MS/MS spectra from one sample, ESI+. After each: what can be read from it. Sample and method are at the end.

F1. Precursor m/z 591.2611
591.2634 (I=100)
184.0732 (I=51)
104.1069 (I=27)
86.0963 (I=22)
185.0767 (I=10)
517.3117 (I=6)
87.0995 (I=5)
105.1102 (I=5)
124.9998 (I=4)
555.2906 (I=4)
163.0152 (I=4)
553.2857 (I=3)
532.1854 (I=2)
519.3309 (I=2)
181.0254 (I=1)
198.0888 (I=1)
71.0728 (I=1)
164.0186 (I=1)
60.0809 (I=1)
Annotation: Low-mass fragments fit 104.1069 C5H14NO+, 86.0963 C5H12N+. No confident formula. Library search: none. Eluted at 816 s.

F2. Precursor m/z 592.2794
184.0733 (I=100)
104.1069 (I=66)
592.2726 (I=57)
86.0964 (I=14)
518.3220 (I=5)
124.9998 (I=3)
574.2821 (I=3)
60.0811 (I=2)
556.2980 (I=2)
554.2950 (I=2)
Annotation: Low-mass fragments fit 104.1069 C5H14NO+, 86.0964 C5H12N+. No confident formula. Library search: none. Eluted at 817 s.

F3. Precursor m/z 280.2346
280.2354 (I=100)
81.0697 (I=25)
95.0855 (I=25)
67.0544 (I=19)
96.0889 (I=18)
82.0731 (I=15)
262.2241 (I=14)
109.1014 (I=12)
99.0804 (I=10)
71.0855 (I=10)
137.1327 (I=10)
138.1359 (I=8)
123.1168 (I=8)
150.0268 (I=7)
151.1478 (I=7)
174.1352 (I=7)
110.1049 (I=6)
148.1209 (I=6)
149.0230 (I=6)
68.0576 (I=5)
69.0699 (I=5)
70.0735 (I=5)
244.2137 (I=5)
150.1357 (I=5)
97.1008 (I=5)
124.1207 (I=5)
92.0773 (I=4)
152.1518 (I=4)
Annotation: The ion is C18H31O2+. Class: Fatty Acyls. What was isolated is the M+1 isotope of that ion. (p = 0.98). Eluted at 818 s.

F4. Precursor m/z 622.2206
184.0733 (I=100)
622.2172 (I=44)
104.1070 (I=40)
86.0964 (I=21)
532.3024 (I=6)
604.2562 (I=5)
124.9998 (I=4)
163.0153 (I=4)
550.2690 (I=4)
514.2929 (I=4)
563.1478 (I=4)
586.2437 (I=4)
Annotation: Low-mass fragments fit 104.1070 C5H14NO+, 86.0964 C5H12N+. No confident formula. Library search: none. Eluted at 819 s.

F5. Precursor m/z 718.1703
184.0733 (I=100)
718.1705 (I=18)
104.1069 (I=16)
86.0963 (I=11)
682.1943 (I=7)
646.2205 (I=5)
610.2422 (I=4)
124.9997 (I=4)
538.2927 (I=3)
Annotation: Low-mass fragments fit 104.1069 C5H14NO+, 86.0963 C5H12N+. No confident formula. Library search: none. Eluted at 819 s.

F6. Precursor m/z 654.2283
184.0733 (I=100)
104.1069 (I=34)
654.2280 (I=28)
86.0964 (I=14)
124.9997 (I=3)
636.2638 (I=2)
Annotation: Low-mass fragments fit 104.1069 C5H14NO+, 86.0964 C5H12N+. No confident formula. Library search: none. Eluted at 820 s.

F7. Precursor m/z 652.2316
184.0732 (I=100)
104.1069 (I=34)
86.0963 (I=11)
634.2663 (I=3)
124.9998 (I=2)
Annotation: Low-mass fragments fit 104.1069 C5H14NO+, 86.0963 C5H12N+. No confident formula. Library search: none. Eluted at 820 s.

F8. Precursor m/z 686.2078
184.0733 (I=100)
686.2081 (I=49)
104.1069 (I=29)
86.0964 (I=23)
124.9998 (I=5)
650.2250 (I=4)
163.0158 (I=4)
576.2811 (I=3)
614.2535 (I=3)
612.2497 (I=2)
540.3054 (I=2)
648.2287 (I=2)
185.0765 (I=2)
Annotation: Low-mass fragments fit 104.1069 C5H14NO+, 86.0964 C5H12N+. No confident formula. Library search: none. Eluted at 821 s.

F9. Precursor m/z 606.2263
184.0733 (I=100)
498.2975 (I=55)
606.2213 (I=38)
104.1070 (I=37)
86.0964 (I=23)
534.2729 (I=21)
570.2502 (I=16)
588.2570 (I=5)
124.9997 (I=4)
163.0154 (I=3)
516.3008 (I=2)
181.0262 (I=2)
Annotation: Neutral losses: HCl to 570.2502. Low-mass fragments fit 104.1070 C5H14NO+, 86.0964 C5H12N+. No confident formula. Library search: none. Eluted at 822 s.

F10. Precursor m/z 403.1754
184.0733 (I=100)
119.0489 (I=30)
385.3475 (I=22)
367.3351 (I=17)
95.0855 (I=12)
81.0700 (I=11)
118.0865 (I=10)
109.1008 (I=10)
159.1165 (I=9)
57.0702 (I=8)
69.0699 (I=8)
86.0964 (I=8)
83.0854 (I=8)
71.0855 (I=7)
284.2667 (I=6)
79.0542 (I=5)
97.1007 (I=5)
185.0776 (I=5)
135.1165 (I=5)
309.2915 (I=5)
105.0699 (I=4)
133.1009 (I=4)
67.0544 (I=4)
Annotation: Low-mass fragments fit 159.1165 C12H15+, 135.1165 C10H15+, 118.0865 C5H12NO2+, 109.1008 C8H13+, 97.1007 C7H13+, 95.0855 C7H11+, 86.0964 C5H12N+, 83.0854 C6H11+, 81.0700 C6H9+, 79.0542 C6H7+, 71.0855 C5H11+, 69.0699 C5H9+, 57.0702 C4H9+. No confident formula. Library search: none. Eluted at 827 s.

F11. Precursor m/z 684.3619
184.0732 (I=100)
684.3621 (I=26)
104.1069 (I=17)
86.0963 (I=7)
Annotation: Low-mass fragments fit 104.1069 C5H14NO+, 86.0963 C5H12N+. Tentative formulas, best first: C38H51N3NaO7+ (score 0.13, explains 95%). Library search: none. Eluted at 830 s.

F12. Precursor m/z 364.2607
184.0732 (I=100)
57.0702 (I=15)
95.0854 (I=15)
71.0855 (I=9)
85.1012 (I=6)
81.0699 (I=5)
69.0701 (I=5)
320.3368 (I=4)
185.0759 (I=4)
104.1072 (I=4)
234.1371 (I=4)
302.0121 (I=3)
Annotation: Ion formula probably C18H39NO4P+. Possibly formed in the source. (p = 0.56). Eluted at 835 s.
Annotated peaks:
- 57.0702 C4H9+
- 69.0701 C5H9+
- 71.0855 C5H11+
- 81.0699 C6H9+
- 85.1012 C6H13+
- 95.0854 C7H11+
- 184.0732 C5H15NO4P+

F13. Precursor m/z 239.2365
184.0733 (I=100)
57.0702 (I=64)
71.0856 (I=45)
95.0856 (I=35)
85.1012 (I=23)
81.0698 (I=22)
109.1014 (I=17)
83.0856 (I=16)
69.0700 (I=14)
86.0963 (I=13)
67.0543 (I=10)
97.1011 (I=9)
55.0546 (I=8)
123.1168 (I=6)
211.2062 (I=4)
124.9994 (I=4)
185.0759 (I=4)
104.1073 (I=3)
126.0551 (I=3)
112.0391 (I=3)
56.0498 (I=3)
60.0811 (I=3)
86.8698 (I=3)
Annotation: Low-mass fragments fit 123.1168 C9H15+, 109.1014 C8H13+, 97.1011 C7H13+, 95.0856 C7H11+, 85.1012 C6H13+, 83.0856 C6H11+, 81.0698 C6H9+, 71.0856 C5H11+, 69.0700 C5H9+, 67.0543 C5H7+, 57.0702 C4H9+, 55.0546 C4H7+. No confident formula. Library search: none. Eluted at 840 s.

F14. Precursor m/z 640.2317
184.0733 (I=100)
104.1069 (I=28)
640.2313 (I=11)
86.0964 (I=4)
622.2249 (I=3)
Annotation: Low-mass fragments fit 104.1069 C5H14NO+. Tentative formulas, best first: C24H44NNaO15P+ (score 0.15, explains 87%). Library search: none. Eluted at 846 s.

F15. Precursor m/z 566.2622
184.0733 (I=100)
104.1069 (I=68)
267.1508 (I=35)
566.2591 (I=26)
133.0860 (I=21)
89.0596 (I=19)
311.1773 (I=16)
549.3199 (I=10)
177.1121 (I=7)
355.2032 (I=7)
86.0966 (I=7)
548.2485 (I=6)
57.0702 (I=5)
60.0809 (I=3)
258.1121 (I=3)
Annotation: Low-mass fragments fit 133.0860 C6H13O3+, 104.1069 C5H14NO+, 89.0596 C4H9O2+, 86.0966 C5H12N+, 57.0702 C4H9+. Tentative formulas, best first: C28H41ClN3O7+ (score 0.08, explains 82%). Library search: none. Eluted at 892 s.

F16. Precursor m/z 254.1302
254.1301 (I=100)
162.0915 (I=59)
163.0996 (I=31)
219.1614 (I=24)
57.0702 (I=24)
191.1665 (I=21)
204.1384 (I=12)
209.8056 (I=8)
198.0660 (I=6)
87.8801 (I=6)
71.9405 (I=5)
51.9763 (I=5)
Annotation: Likely formula C14H20ClNO ([M+H]+, ion C14H21ClNO+). (p = 0.74). Eluted at 908 s.
Annotated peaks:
- 57.0702 C4H9+
- 162.0915 C10H12NO+
- 163.0996 C10H13NO+•
- 191.1665 C13H21N+•
- 204.1384 C13H18NO+
- 219.1614 C14H21NO+•
- 254.1301 C14H21ClNO+ precursor

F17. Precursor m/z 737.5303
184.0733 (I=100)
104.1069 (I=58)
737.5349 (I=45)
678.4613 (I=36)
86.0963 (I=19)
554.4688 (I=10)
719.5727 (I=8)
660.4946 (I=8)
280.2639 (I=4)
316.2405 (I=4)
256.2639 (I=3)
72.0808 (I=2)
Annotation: Low-mass fragments fit 104.1069 C5H14NO+, 86.0963 C5H12N+. No confident formula. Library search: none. Eluted at 909 s.

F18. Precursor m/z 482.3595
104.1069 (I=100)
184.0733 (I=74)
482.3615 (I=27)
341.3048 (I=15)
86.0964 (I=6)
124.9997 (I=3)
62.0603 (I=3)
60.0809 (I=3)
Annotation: Probably LPC O-16:0, C24H52NO6P, as [M+H]+. (p = 0.81). Eluted at 921 s.
Annotated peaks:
- 86.0964 C5H12N+
- 104.1069 C5H14NO+
- 184.0733 C5H15NO4P+
- 341.3048 C21H41O3+
- 482.3615 C24H53NO6P+ precursor

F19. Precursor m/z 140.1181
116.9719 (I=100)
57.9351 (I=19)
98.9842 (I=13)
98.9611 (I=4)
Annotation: Ion formula probably C7H14N3+. This ion alone may not settle the call. Some main peaks are unassigned, so the spectrum may be mixed. Eluted at 924 s.

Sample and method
Organism or sample type: Homo sapiens
Method: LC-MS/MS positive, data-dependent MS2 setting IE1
Material: serum (reference material SRM 971)
Project: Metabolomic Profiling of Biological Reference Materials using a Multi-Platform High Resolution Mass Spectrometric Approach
